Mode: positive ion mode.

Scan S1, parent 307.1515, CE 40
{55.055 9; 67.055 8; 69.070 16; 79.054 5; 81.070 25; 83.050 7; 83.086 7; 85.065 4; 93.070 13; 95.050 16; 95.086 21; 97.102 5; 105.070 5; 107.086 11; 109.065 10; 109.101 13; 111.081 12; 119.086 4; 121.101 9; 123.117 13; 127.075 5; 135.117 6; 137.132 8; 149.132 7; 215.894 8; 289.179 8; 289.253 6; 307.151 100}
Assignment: Ion C15H24NaO5+, likely [M+Na]+ of C15H24O5; structure open. Estimated probability 0.73. The spectrum may be mixed. Retention 356 s.
Peak assignments: 307.151 C15H24NaO5+ precursor | 149.132 C11H17+ | 137.132 C10H17+ | 135.117 C10H15+ | 127.075 C7H11O2+ | 123.117 C9H15+ | 121.101 C9H13+ | 119.086 C9H11+ | 111.081 C7H11O+ | 109.101 C8H13+ | 109.065 C7H9O+ | 107.086 C8H11+ | 105.070 C8H9+ | 97.102 C7H13+ | 95.086 C7H11+ | 95.050 C6H7O+ | 93.070 C7H9+ | 85.065 C5H9O+ | 83.086 C6H11+ | 83.050 C5H7O+ | 81.070 C6H9+ | 79.054 C6H7+ | 69.070 C5H9+ | 67.055 C5H7+ | 55.055 C4H7+
Possible structures for C15H24O5 [M+Na]+ (probability): Dihydroartemisinin, CC1CCC2C(C)C(O)OC3OC4(C)CCC1C32OO4 8% | CC1CCC2C(C)C(O)OC3OCC4(C)CC1C32OO4 3% | not listed 89%

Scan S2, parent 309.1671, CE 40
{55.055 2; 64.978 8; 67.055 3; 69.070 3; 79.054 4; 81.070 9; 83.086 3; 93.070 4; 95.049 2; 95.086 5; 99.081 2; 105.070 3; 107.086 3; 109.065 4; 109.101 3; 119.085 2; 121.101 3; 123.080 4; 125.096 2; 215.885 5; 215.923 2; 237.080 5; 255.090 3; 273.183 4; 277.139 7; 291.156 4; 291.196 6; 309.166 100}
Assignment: Low-mass fragments fit 121.101 C9H13+, 119.085 C9H11+, 109.101 C8H13+, 107.086 C8H11+, 105.070 C8H9+, 95.086 C7H11+, 95.049 C6H7O+, 93.070 C7H9+, 83.086 C6H11+, 81.070 C6H9+, 79.054 C6H7+, 69.070 C5H9+, 67.055 C5H7+, 55.055 C4H7+. Formula: undetermined. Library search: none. The spectrum may be mixed. Retention 356 s.

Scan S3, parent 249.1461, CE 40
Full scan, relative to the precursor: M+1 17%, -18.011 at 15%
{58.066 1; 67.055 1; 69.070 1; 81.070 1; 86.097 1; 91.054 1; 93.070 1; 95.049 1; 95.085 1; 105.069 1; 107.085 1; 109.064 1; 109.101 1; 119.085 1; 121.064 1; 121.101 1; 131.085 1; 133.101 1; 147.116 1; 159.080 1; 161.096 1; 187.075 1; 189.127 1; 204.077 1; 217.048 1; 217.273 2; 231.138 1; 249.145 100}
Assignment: Low-mass fragments fit 121.101 C9H13+, 119.085 C9H11+, 109.101 C8H13+, 107.085 C8H11+, 95.085 C7H11+, 95.049 C6H7O+, 93.070 C7H9+, 86.097 C5H12N+, 81.070 C6H9+, 69.070 C5H9+, 67.055 C5H7+, 58.066 C3H8N+. Possible markers: 86.097 (leucine or isoleucine immonium). Formula: undetermined. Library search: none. Retention 356 s.

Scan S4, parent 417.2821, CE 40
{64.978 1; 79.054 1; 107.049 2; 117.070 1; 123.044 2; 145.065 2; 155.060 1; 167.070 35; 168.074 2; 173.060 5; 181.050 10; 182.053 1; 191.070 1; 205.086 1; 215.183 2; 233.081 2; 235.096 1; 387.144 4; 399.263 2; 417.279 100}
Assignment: Low-mass fragments fit 107.049 C7H7O+. Formula: undetermined. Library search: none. The spectrum may be mixed. Retention 356 s.

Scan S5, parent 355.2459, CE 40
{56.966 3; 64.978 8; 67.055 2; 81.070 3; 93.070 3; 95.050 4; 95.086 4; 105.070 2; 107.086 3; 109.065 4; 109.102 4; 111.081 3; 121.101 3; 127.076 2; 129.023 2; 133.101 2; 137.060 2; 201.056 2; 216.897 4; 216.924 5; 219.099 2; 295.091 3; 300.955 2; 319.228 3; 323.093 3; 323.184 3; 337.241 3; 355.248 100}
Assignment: Ion formula probably C20H35O5+. Another ion of the same compound would help confirm this. Estimated probability 0.82. The spectrum may be mixed. Retention 356 s.
Peak assignments: 355.248 C20H35O5+ precursor | 319.228 C20H31O3+ (2 H2O lost) | 137.060 C8H9O2+ | 133.101 C10H13+ | 127.076 C7H11O2+ | 121.101 C9H13+ | 111.081 C7H11O+ | 109.102 C8H13+ | 109.065 C7H9O+ | 107.086 C8H11+ | 105.070 C8H9+ | 95.086 C7H11+ | 95.050 C6H7O+ | 93.070 C7H9+ | 81.070 C6H9+ | 67.055 C5H7+

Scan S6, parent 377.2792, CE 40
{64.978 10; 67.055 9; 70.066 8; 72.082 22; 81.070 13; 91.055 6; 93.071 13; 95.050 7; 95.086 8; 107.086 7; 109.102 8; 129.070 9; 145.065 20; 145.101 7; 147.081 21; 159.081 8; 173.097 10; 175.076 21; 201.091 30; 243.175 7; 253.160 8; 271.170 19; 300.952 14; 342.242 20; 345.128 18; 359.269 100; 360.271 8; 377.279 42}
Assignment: Ion formula probably C22H37N2O3+. Estimated probability 0.60. The spectrum may be mixed. Retention 357 s.
Peak assignments: 377.279 C22H37N2O3+ precursor | 359.269 C22H35N2O2+ (H2O lost) | 342.242 C22H32NO2+ (H2O + NH3 lost) | 243.175 C17H23O+ | 201.091 C13H13O2+ | 175.076 C11H11O2+ | 173.097 C12H13O+ | 159.081 C11H11O+ | 147.081 C10H11O+ | 145.101 C11H13+ | 145.065 C10H9O+ | 129.070 C10H9+ | 109.102 C8H13+ | 107.086 C8H11+ | 95.086 C7H11+ | 95.050 C6H7O+ | 93.071 C7H9+ | 91.055 C7H7+ | 81.070 C6H9+ | 72.082 C4H10N+ | 70.066 C4H8N+ | 67.055 C5H7+
Possible structures for C22H36N2O3 [M+H]+ (probability): CC(=NO)C1CCC2C3CCC4CC(=NO)CCC4(C)C3C(C)(O)CC12C 20% | not listed 80%

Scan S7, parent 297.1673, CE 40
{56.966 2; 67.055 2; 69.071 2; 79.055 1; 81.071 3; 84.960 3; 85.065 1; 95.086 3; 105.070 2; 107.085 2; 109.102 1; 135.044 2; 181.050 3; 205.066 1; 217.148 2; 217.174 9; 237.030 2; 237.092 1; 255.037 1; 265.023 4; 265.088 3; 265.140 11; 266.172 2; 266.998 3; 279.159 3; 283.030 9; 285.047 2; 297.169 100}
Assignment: Ion formula probably C14H26NaO5+. Another ion of the same compound would help confirm this. The spectrum may be mixed. Retention 357 s.

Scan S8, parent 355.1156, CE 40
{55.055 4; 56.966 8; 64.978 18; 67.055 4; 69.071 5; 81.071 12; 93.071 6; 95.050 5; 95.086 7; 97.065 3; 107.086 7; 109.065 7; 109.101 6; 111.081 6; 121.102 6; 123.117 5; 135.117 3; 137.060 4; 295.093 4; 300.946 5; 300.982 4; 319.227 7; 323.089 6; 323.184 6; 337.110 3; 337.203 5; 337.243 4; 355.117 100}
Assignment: Ion C18H20NaO6+, likely [M+Na]+ of C18H20O6; structure open. Estimated probability 0.80. The spectrum may be mixed. Retention 357 s.
Peak assignments: 355.117 C18H20NaO6+ precursor | 323.089 C17H16NaO5+ (CH4O lost) | 137.060 C8H9O2+ | 135.117 C10H15+ | 123.117 C9H15+ | 121.102 C9H13+ | 111.081 C7H11O+ | 109.101 C8H13+ | 109.065 C7H9O+ | 107.086 C8H11+ | 97.065 C6H9O+ | 95.086 C7H11+ | 95.050 C6H7O+ | 93.071 C7H9+ | 81.071 C6H9+ | 69.071 C5H9+ | 67.055 C5H7+ | 55.055 C4H7+

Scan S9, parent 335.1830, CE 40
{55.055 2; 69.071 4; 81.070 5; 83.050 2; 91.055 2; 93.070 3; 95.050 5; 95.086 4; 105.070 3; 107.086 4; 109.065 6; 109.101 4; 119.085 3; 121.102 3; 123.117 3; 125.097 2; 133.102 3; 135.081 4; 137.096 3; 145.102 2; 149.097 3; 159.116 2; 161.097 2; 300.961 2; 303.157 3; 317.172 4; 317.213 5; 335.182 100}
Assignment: Neutral losses: H2O to 317.172, CH4O to 303.157. Low-mass fragments fit 149.097 C10H13O+, 145.102 C11H13+, 135.081 C9H11O+, 133.102 C10H13+, 125.097 C8H13O+, 123.117 C9H15+, 121.102 C9H13+, 109.101 C8H13+, 107.086 C8H11+, 105.070 C8H9+, 95.086 C7H11+, 95.050 C6H7O+, 93.070 C7H9+, 91.055 C7H7+, 83.050 C5H7O+, 81.070 C6H9+, 69.071 C5H9+, 55.055 C4H7+. Possible markers: 91.055 (benzyl or tropylium). Formula: undetermined. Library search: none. The spectrum may be mixed. Retention 357 s.

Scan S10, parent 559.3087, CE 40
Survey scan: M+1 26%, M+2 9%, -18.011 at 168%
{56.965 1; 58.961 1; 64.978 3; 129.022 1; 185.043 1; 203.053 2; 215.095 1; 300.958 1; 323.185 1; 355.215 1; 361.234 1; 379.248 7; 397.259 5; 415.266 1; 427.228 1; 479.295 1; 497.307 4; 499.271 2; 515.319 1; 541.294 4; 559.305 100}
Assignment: Neutral losses: CO2 to 515.319, C6H12O6 to 379.248. Formula: undetermined. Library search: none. Retention 358 s.

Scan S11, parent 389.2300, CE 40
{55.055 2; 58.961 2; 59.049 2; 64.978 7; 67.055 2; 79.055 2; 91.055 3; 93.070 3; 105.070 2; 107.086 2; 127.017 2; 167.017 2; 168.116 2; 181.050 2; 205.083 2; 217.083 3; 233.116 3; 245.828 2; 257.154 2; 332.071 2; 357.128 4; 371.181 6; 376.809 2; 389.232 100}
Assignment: Composition C21H34NaO5+; not identified further. Another ion of the same compound would help confirm this. The spectrum may be mixed. Retention 358 s.

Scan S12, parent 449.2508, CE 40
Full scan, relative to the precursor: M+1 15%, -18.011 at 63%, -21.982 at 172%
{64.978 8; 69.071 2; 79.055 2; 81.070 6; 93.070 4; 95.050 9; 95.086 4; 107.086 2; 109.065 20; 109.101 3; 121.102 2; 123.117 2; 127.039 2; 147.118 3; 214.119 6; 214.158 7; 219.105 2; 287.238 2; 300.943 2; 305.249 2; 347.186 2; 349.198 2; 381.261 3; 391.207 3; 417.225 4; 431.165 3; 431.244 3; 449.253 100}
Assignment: Neutral losses: CH4O to 417.225. Low-mass fragments fit 147.118 C11H15+, 123.117 C9H15+, 121.102 C9H13+, 109.101 C8H13+, 109.065 C7H9O+, 107.086 C8H11+, 95.086 C7H11+, 95.050 C6H7O+, 93.070 C7H9+, 81.070 C6H9+, 79.055 C6H7+, 69.071 C5H9+. Formula: undetermined. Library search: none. Retention 358 s.

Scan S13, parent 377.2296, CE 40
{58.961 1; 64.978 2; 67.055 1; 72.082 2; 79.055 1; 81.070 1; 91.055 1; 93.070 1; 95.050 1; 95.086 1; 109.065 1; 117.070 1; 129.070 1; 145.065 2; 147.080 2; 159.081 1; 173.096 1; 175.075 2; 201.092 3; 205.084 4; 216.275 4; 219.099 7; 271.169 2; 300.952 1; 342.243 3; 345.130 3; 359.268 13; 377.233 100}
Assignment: Low-mass fragments fit 129.070 C10H9+, 117.070 C9H9+, 95.086 C7H11+, 95.050 C6H7O+, 93.070 C7H9+, 91.055 C7H7+, 81.070 C6H9+, 79.055 C6H7+, 72.082 C4H10N+, 67.055 C5H7+. Formula: undetermined. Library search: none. The spectrum may be mixed. Retention 358 s.

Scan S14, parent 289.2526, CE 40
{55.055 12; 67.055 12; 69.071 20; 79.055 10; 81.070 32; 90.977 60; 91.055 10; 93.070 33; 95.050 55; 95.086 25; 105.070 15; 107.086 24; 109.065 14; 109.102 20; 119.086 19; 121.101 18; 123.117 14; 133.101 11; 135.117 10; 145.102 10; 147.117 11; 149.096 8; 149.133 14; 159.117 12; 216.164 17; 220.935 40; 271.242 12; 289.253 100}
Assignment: Composition C20H33O+; not identified further. Estimated probability 1.00. The spectrum may be mixed. Retention 358 s.
Peak assignments: 289.253 C20H33O+ precursor | 271.242 C20H31+ (H2O lost) | 159.117 C12H15+ | 149.133 C11H17+ | 149.096 C10H13O+ | 147.117 C11H15+ | 145.102 C11H13+ | 135.117 C10H15+ | 133.101 C10H13+ | 123.117 C9H15+ | 121.101 C9H13+ | 119.086 C9H11+ | 109.102 C8H13+ | 109.065 C7H9O+ | 107.086 C8H11+ | 105.070 C8H9+ | 95.086 C7H11+ | 95.050 C6H7O+ | 93.070 C7H9+ | 91.055 C7H7+ | 81.070 C6H9+ | 79.055 C6H7+ | 69.071 C5H9+ | 67.055 C5H7+ | 55.055 C4H7+

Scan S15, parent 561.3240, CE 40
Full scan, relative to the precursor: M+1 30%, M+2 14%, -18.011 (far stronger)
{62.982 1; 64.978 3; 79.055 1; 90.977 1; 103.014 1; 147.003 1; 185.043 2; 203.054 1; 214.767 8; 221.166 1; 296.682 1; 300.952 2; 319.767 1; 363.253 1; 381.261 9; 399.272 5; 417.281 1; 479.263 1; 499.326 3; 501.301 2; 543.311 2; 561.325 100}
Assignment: Ion formula probably C26H50NaO11+. Another ion of the same compound would help confirm this. Estimated probability 0.68. Retention 358 s.
Peak assignments: 561.325 C26H50NaO11+ precursor | 499.326 C25H48NaO8+ (CH2O3 lost) | 417.281 C20H42NaO7+ | 399.272 C20H40NaO6+ | 381.261 C20H38NaO5+ | 363.253 C20H36NaO4+ | 203.054 C6H12NaO6+ | 185.043 C6H10NaO5+ | 79.055 C6H7+

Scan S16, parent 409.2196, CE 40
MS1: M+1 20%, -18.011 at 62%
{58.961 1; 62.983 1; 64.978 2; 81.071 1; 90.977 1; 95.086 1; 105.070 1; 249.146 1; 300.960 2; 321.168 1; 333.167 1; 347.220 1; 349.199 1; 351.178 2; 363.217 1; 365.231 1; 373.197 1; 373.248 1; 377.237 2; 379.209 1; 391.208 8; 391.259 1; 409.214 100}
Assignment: Neutral losses: CH2O to 379.209, CO2 to 365.231, C2H4O2 to 349.199. Low-mass fragments fit 105.070 C8H9+, 95.086 C7H11+, 81.071 C6H9+. Formula: undetermined. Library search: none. Retention 359 s.

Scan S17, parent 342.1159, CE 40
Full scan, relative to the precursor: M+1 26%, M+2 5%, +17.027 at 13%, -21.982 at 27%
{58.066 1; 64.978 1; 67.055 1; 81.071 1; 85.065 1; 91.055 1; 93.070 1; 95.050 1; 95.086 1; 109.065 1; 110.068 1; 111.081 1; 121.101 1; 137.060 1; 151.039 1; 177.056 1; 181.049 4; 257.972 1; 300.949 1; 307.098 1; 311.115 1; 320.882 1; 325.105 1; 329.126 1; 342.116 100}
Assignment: Ion C13H21NNaO8+, likely [M+Na]+ of C13H21NO8; structure open. Another ion of the same compound would help confirm this. Estimated probability 0.85. Retention 359 s.
Peak assignments: 342.116 C13H21NNaO8+ precursor | 181.049 C9H9O4+ | 177.056 C10H9O3+ | 151.039 C8H7O3+ | 137.060 C8H9O2+ | 121.101 C9H13+ | 111.081 C7H11O+ | 109.065 C7H9O+ | 95.086 C7H11+ | 95.050 C6H7O+ | 93.070 C7H9+ | 91.055 C7H7+ | 85.065 C5H9O+ | 81.071 C6H9+ | 67.055 C5H7+ | 58.066 C3H8N+

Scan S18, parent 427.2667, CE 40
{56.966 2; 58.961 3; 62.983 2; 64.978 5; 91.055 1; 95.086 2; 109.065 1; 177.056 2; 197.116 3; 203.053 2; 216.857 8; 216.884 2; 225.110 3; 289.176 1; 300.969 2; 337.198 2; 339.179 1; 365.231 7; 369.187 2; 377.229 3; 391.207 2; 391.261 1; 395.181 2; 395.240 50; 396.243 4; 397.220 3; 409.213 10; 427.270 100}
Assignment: Ion formula probably C21H40NaO7+. Estimated probability 0.66. The spectrum may be mixed. Retention 359 s.
Peak assignments: 427.270 C21H40NaO7+ precursor | 397.220 C19H34NaO7+ (C2H6 lost) | 395.240 C20H36NaO6+ (CH4O lost) | 365.231 C19H34NaO5+ (C2H6O2 lost) | 337.198 C17H30NaO5+ (C4H10O2 lost) | 225.110 C10H18NaO4+ | 197.116 C9H18NaO3+

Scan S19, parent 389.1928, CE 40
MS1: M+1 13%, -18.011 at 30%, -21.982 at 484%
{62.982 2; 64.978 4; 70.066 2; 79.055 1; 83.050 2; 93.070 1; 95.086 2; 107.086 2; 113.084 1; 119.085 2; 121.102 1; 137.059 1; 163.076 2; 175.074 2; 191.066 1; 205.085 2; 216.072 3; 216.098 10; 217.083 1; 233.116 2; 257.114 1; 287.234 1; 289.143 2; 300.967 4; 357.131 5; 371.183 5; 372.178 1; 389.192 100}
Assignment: Neutral losses: H2O to 371.183. Low-mass fragments fit 121.102 C9H13+, 119.085 C9H11+, 107.086 C8H11+, 95.086 C7H11+, 93.070 C7H9+, 83.050 C5H7O+, 79.055 C6H7+, 70.066 C4H8N+. Possible markers: 70.066 (proline immonium). Formula: undetermined. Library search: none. Retention 359 s.

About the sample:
Sample origin: Triticum aestivum
Instrument: Thermo Q Exactive HF-X Orbitrap
This injection: strain: Zhengmai 7698; material: grain; extract: 80% methanol; method: positive polarity, C18; sample source: wheat grains; cultivar: ZM7698
Title: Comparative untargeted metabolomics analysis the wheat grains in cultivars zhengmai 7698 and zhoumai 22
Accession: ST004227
